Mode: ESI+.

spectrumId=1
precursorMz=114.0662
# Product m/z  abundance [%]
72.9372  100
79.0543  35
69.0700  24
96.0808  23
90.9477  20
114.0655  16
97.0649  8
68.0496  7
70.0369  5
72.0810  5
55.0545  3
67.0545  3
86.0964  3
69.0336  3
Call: The ion is C4H8N3O+. RT = 1.6 min

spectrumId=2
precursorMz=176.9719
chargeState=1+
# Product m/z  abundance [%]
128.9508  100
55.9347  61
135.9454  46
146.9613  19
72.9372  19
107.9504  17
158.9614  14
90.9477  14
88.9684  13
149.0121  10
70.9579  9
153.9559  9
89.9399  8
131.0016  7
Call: Likely inorganic or metal-containing ion. RT = 1.6 min

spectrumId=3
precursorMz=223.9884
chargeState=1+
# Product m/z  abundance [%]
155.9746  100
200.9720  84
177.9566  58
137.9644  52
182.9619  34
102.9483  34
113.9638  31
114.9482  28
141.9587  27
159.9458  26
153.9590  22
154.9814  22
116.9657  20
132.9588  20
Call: Likely inorganic or metal-containing ion. RT = 1.7 min

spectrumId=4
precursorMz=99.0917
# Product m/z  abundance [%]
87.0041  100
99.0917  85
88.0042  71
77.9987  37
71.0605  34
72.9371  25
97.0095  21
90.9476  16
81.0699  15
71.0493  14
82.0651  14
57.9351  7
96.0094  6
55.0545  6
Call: Likely formula C5H10N2 ([M+H]+, ion C5H11N2+). RT = 1.7 min

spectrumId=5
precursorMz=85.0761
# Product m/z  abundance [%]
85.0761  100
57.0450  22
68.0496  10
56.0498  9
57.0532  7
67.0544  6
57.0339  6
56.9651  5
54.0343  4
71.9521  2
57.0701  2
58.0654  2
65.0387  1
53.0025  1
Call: Likely formula C4H8N2 ([M+H]+, ion C4H9N2+). RT = 1.7 min.
Assigned peaks: 85.0761 = C4H9N2+ precursor | 68.0496 = C4H6N+ | 58.0654 = C3H8N+ | 57.0450 = C2H5N2+ | 56.0498 = C3H6N+ | 54.0343 = C3H4N+

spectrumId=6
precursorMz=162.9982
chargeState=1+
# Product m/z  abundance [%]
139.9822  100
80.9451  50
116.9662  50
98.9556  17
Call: Likely inorganic or metal-containing ion. RT = 1.7 min

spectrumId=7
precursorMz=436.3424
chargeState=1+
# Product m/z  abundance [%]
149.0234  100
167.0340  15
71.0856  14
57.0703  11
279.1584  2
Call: Likely formula C26H42O4 ([M+NH4]+, ion C26H46NO4+). Likely class: Benzene and substituted derivatives. RT = 1.7 min.
Ranked candidates for C26H42O4 [M+NH4]+: Dinonyl phthalate, CCCCCCCCCOC(=O)c1ccccc1C(=O)OCCCCCCCCC: 0.11 | Octyl decyl phthalate, CCCCCCCCCCOC(=O)c1ccccc1C(=O)OCCCCCCCC: 0.05 | 1-O-heptyl 2-O-undecyl benzene-1,2-dicarboxylate, CCCCCCCCCCCOC(=O)c1ccccc1C(=O)OCCCCCCC: 0.04 | bis(2-ethylheptyl) benzene-1,2-dicarboxylate, CCCCCC(CC)COC(=O)c1ccccc1C(=O)OCC(CC)CCCCC: 0.03 | something else: 0.77
Assigned peaks: 167.0340 = C8H7O4+ | 149.0234 = C8H5O3+ | 71.0856 = C5H11+ | 57.0703 = C4H9+

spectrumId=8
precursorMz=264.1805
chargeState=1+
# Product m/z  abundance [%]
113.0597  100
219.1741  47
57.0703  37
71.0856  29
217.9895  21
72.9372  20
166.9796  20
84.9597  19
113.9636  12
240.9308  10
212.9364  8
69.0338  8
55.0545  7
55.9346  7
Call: Tentatively 2-[2-(2-ethoxyethoxy)ethoxy]ethyl 2-methylprop-2-enoate, C=C(C)C(=O)OCCOCCOCCOCC or a related isomer (C12H22O5, [M+NH4]+). RT = 1.7 min.
Ranked candidates for C12H22O5 [M+NH4]+: 2-[2-(2-ethoxyethoxy)ethoxy]ethyl 2-methylprop-2-enoate, C=C(C)C(=O)OCCOCCOCCOCC: 0.41 | something else: 0.59
Assigned peaks: 113.0597 = C6H9O2+ | 71.0856 = C5H11+ | 69.0338 = C4H5O+ | 57.0703 = C4H9+ | 55.0545 = C4H7+

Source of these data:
MS platform: Q Exactive
Sample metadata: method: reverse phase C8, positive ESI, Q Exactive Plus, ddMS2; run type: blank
Data set: Mice GIMap Large-Intestine Positive
Repository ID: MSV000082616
